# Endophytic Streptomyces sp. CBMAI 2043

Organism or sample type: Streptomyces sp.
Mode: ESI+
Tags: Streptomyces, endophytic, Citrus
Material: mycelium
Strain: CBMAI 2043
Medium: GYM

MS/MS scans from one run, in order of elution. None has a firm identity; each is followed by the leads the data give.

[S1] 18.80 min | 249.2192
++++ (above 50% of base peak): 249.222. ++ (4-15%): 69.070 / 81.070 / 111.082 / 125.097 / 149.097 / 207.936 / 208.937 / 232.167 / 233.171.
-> Best ion formula, uncertain: C17H29O+.

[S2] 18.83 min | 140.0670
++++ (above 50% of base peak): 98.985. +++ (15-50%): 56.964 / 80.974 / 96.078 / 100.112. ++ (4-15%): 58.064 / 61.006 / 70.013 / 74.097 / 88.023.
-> Best ion formula, uncertain: C5H11NNaO2+. This spectrum alone may not be enough to confirm it. Much of the strong signal is not assigned to this ion.

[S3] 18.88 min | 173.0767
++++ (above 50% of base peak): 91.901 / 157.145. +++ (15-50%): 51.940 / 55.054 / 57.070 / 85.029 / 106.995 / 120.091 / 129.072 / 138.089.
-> Low-mass fragments fit 57.070 C4H9+.
